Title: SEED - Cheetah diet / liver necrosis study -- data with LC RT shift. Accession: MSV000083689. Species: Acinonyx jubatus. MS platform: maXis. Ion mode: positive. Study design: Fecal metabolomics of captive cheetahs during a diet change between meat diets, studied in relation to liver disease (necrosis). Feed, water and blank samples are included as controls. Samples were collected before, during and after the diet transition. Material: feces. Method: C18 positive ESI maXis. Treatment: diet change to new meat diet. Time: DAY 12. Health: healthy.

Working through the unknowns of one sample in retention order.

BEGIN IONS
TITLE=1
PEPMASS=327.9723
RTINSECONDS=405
113.9853 4
114.9952 11 C5H4ClO+
116.9908 12
140.9965 6
142.0049 45 C6H5ClNO+
143.0104 9
144.0027 14 C3H5ClF2NO+
150.9986 5
160.9769 5
176.9735 11 C6H5Cl2NO+•
264.9853 52 C8H4ClF6O+ (loss of CH2ClN)
265.9917 6
266.9842 10
291.9952 40 C9H5ClF6NO+ (loss of HCl)
293.0018 28
293.9924 12
295.0003 8
327.9715 100 precursor
END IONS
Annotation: Ion C9H6Cl2F6NO+, likely [M+H]+ of C9H5Cl2F6NO; structure open. Confidence 0.89.
Structure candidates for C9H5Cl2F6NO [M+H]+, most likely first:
  2,5-dichloro-4-(1,1,2,3,3,3-hexafluoropropoxy)aniline, Nc1cc(Cl)c(OC(F)(F)C(F)C(F)(F)F)cc1Cl 0.48
  Nc1c(Cl)cc(OC(F)(F)C(F)C(F)(F)F)cc1Cl (in silico) 0.03
  something else 0.49

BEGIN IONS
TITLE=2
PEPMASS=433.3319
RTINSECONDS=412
95.0852 16 C7H11+
105.0707 13 C8H9+
107.0844 19
109.1034 12
119.0845 15
121.1004 18 C9H13+
131.0846 11
133.1012 12 C10H13+
135.1165 20 C10H15+
145.1024 21
147.1177 19 C11H15+
149.1328 12 C11H17+
157.1010 12 C12H13+
159.1167 26 C12H15+
161.1329 24 C12H17+
165.1276 18 C11H17O+
171.1155 11
199.1483 18 C15H19+
213.1653 27
227.1794 16 C17H23+
241.1954 18 C18H25+
249.1846 12 C16H25O2+
253.1978 12
255.2072 31
271.2049 25 C19H27O+
379.2979 27
397.3094 100 C27H41O2+ (loss of 2 H2O)
398.3141 31
END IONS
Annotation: [M+H-H2O]+ of C27H46O5; probably trihydroxycholestanoic acid, CC(CCCC(C)C1CCC2C3C(O)CC4CC(O)CCC4(C)C3CC(O)C12C)C(=O)O or a near isomer. Confidence 0.80.
Structure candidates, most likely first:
  trihydroxycholestanoic acid, CC(CCCC(C)C1CCC2C3C(O)CC4CC(O)CCC4(C)C3CC(O)C12C)C(=O)O as [M+H-H2O]+ 0.13
  3beta,7alpha-Dihydroxy-5-cholestenoate, CC(CCCC(C)C1CCC2C3C(O)C=C4CC(O)CCC4(C)C3CCC12C)C(=O)O as [M+H]+ 0.04
  3beta,4beta-dihydroxycholest-5-en-26-oate, CC(CCCC(C)C1CCC2C3CC=C4C(O)C(O)CCC4(C)C3CCC12C)C(=O)O as [M+H]+ 0.04
  something else 0.79

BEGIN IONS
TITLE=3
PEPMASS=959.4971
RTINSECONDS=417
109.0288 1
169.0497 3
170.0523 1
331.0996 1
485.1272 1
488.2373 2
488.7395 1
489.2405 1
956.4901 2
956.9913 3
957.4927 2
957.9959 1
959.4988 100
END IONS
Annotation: The ion is C49H76NaO17+. This ion alone may not settle the call.

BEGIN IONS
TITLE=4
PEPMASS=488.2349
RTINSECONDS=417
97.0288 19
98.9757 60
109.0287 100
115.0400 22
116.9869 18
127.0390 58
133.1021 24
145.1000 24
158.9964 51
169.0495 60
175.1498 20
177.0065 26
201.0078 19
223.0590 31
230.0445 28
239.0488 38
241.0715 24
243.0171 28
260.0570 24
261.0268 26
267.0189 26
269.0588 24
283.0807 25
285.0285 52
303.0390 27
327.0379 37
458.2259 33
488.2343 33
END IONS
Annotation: Mass differences fit CH2O to 458.2259. Small ions: 127.0390 C6H7O3+, 109.0287 C6H5O2+, 97.0288 C5H5O2+. No confident formula. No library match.

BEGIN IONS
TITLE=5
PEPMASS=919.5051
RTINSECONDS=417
109.0282 47 C6H5O2+
110.0283 3
127.0390 10 C6H7O3+
139.0383 8 C7H7O3+
169.0498 100 C8H9O4+
170.0551 9
175.1507 4
189.1638 3
201.1676 7
203.1817 5
207.1715 3
211.0585 6
215.1782 5
231.1694 3
271.0797 6
301.2567 3
331.1024 16 C14H19O9+
332.1004 3
403.3384 4
405.3542 4
421.3493 16
422.3477 6
439.3583 30 C30H47O2+
440.3605 9
457.3716 4
488.2319 4
488.7400 4
553.3826 4
END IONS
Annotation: Best ion formula, uncertain: C49H75O16+. This ion alone may not settle the call. Confidence 0.89.

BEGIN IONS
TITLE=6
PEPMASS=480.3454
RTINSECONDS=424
104.1063 6 C5H14NO+
109.1026 7
125.0012 7
133.1009 7 C10H13+
137.1358 4
149.0965 6 C10H13O+
163.1126 5 C11H15O+
163.1449 5
165.0906 100 C10H13O2+
166.0959 8
177.0902 8 C11H13O2+
179.1111 4
184.0735 13 C5H15NO4P+
189.1268 4 C13H17O+
191.1077 11 C12H15O2+
203.1068 9 C13H15O2+
203.1425 5 C14H19O+
205.1246 12
206.1226 4
213.1263 5 C8H22O4P+
217.1201 5
231.1389 15 C15H19O2+
245.1557 4
420.2135 5
425.3437 9
END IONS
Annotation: Ion C24H51NO6P+, likely [M+H]+ of C24H50NO6P; structure open. Likely class: Glycerophospholipids. Confidence 0.87.

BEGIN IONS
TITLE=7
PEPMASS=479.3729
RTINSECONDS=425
81.0715 7
95.0840 10
109.1012 15 C8H13+
123.1161 9 C9H15+
137.1306 13
149.0942 8
163.1499 6
165.0915 100 C10H13O2+
166.0947 15
175.1150 5
177.0898 5
179.1100 6
184.0742 5
187.1114 4 C13H15O+
189.0935 5
190.0954 5
191.1079 5 C12H15O2+
191.1777 5
205.1210 29
231.1407 9
425.3421 13 C29H45O2+ (loss of 3 H2O)
END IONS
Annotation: Ion C29H51O5+, likely [M+H]+ of C29H50O5; structure open. Likely class: Prenol lipids. A better scan would help confirm this. Confidence 0.91.
Structure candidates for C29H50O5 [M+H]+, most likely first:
  Cc1c(C)c2c(c(C)c1O)CCC(C)(CCCC(C)CCCC(C)(O)CCC(O)C(C)(C)O)O2 0.41
  Cc1c(C)c2c(c(C)c1O)CCC(C)(CCCC(CO)CCCC(CO)CCCC(C)CO)O2 0.08
  CCC(O)C(O)CCC(C)(O)CCCC(C)CCCC1(C)CCc2c(C)c(O)c(C)c(C)c2O1 0.06
  something else 0.45

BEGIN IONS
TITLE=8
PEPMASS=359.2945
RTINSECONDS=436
81.0709 19 C6H9+
93.0695 27 C7H9+
95.0859 49 C7H11+
105.0702 13 C8H9+
107.0855 72 C8H11+
109.1011 47 C8H13+
119.0868 16
121.1012 56 C9H13+
123.1177 17 C9H15+
133.1010 21 C10H13+
135.1164 100 C10H15+
147.1171 40 C11H15+
149.0951 14
149.1313 67
161.1325 24 C12H17+
163.1484 41 C12H19+
167.1071 13 C10H15O2+
175.1479 27 C13H19+
177.1275 13 C12H17O+
177.1636 15 C13H21+
181.1216 13 C11H17O2+
195.1372 18 C12H19O2+
203.1783 15
217.1944 18 C16H25+
249.1835 15
263.1989 17
323.2741 13 C24H35+ (loss of 2 H2O)
359.2947 21 precursor
END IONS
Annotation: Tentatively Lithocholic acid, CC(CCC(=O)O)C1CCC2C3CCC4CC(O)CCC4(C)C3CCC12C (C24H40O3, [M+H-H2O]+). Likely class: Steroids and steroid derivatives. Confidence 0.59.
Structure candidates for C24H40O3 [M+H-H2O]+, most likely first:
  Lithocholic acid, CC(CCC(=O)O)C1CCC2C3CCC4CC(O)CCC4(C)C3CCC12C 0.59
  CC(CCC(=O)O)C1CCC2C3CCC4CCCC(O)C4(C)C3CCC12C 0.04
  7alpha-Hydroxy-5beta-cholan-24-oic Acid, CC(CCC(=O)O)C1CCC2C3C(O)CC4CCCCC4(C)C3CCC12C 0.03
  something else 0.34

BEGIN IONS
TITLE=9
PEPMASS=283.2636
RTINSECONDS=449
67.0537 13 C5H7+
69.0723 53
79.0558 47
81.0708 52 C6H9+
83.0478 11
83.0866 98 C6H11+
93.0706 92 C7H9+
95.0854 98 C7H11+
96.0901 12
97.0644 49 C6H9O+
97.1017 74 C7H13+
107.0860 79 C8H11+
108.0887 18
109.1013 33 C8H13+
111.0807 28 C7H11O+
121.1012 100 C9H13+
122.1064 20
123.1168 18 C9H15+
125.0966 29 C8H13O+
135.1174 78 C10H15+
139.1111 30 C9H15O+
149.1333 64 C11H17+
150.1367 12
163.1488 48
177.1642 22
181.1572 10
191.1815 20
247.2424 11 C18H31+ (loss of 2 H2O)
END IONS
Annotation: Ion C18H35O2+, likely [M+H]+ of C18H34O2; structure open. Confidence 0.85.

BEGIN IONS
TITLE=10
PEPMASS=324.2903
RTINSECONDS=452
67.0539 37 C5H7+
79.0558 38
81.0703 85 C6H9+
93.0694 56 C7H9+
95.0851 100 C7H11+
105.0705 39 C8H9+
109.0992 51
133.1030 39
135.1141 30
186.2227 97 C12H28N+
306.2783 36 C20H36NO+ (loss of H2O)
307.2658 29
END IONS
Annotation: Tentatively the lipid NAE 18:2 (C20H37NO2, [M+H]+). Confidence 0.57.

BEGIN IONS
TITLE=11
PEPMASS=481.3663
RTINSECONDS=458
95.0866 17 C7H11+
109.1005 12 C8H13+
121.1022 11 C9H13+
135.1161 22 C10H15+
149.1328 15 C11H17+
161.1306 11
163.1486 25 C12H19+
165.0916 40 C10H13O2+
175.1107 7
175.1488 9 C13H19+
177.1627 8
189.1637 8 C14H21+
191.1767 10
201.1643 8 C15H21+
203.1804 21 C15H23+
207.1742 9 C14H23O+
215.1814 19
217.1968 7
219.1736 8
221.1885 13 C13H26NaO+
233.1913 7
247.2063 12 C17H27O+
383.3319 8 C27H43O+ (loss of C3H7NaO2)
423.3621 19
424.3665 11 C28H49NaO+•
441.3745 17 C30H49O2+ (loss of HNaO)
443.3547 8
481.3669 100 precursor
END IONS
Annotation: Ion C30H50NaO3+, likely [M+Na]+ of C30H50O3; structure open. Confidence 0.84.

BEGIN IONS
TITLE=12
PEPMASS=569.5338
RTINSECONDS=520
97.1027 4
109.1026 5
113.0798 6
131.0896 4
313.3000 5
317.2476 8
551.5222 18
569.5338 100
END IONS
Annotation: Reads as inorganic or metal-containing ion. A better scan would help confirm this. Confidence 0.78.

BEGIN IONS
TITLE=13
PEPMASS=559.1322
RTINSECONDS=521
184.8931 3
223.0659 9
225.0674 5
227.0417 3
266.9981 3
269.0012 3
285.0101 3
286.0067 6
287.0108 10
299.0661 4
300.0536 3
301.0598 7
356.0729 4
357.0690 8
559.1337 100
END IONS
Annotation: Reads as siloxane background ion. A better scan would help confirm this. Confidence 0.93.

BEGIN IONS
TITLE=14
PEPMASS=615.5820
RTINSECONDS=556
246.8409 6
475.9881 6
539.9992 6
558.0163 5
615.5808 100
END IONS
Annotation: The ion is C38H76N2NaO2+. This ion alone may not settle the call.

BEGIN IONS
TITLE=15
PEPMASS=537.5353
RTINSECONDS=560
89.0595 7
184.8870 6
256.2651 8
281.2979 17
282.2800 100 C18H36NO+
283.2854 28
299.3061 18 C18H39N2O+
309.2772 7
311.2899 6
363.1700 8
537.5350 10 precursor
END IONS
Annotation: Tentatively N-[2-(hexadecanoylamino)ethyl]hexadecanamide, CCCCCCCCCCCCCCCC(=O)NCCNC(=O)CCCCCCCCCCCCCCC or a related isomer (C34H68N2O2, [M+H]+). Likely class: Fatty Acyls. A better scan would help confirm this. Confidence 0.67.
Structure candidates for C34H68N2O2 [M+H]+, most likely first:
  N-[2-(hexadecanoylamino)ethyl]hexadecanamide, CCCCCCCCCCCCCCCC(=O)NCCNC(=O)CCCCCCCCCCCCCCC 0.67
  something else 0.33

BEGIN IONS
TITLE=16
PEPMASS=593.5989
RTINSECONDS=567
309.3271 21 C20H41N2+
310.3115 100 C20H40NO+
311.3153 18
327.3378 25 C20H43N2O+
328.3383 5
593.6020 6 precursor
END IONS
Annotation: [M+H]+ of C38H76N2O2; probably CCCCCCCCCCCCCCCCCC(=O)NCCNC(=O)CCCCCCCCCCCCCCCCC or a near isomer. Likely class: Fatty Acyls. Confidence 0.75.
Structure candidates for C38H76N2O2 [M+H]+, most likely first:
  CCCCCCCCCCCCCCCCCC(=O)NCCNC(=O)CCCCCCCCCCCCCCCCC 0.75
  something else 0.25

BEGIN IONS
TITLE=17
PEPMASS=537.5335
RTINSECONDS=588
256.2587 5
281.2946 16 C18H37N2+
282.2798 100 C18H36NO+
283.2831 21
284.2911 3
284.8157 3
299.3059 17 C18H39N2O+
300.3124 5
307.1098 3
310.2897 3
318.7912 3
336.8064 5
363.7909 8
381.7990 4
END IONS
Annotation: Tentatively N-[2-(hexadecanoylamino)ethyl]hexadecanamide, CCCCCCCCCCCCCCCC(=O)NCCNC(=O)CCCCCCCCCCCCCCC or a related isomer (C34H68N2O2, [M+H]+). A better scan would help confirm this. Confidence 0.58.
Structure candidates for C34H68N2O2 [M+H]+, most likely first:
  N-[2-(hexadecanoylamino)ethyl]hexadecanamide, CCCCCCCCCCCCCCCC(=O)NCCNC(=O)CCCCCCCCCCCCCCC 0.58
  something else 0.42

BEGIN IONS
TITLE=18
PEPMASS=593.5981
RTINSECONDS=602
282.2767 2
309.3292 15
310.3105 100 C20H40NO+
311.3144 14
327.3359 17 C20H43N2O+
328.3408 5
433.2971 2
593.5958 5 precursor
END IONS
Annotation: Best ion formula, uncertain: C38H77N2O2+. The call may need more than this one scan. Confidence 0.77.
Structure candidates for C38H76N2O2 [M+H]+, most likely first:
  CCCCCCCCCCCCCCCCCC(=O)NCCNC(=O)CCCCCCCCCCCCCCCCC 0.52
  N-(2-aminoethyl)-N-octadecanoyloctadecanamide, CCCCCCCCCCCCCCCCCC(=O)N(CCN)C(=O)CCCCCCCCCCCCCCCCC 0.03
  something else 0.45

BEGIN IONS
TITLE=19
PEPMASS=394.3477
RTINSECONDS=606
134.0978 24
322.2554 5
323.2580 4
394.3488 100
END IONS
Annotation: The ion is C28H44N+. A better scan would help confirm this.
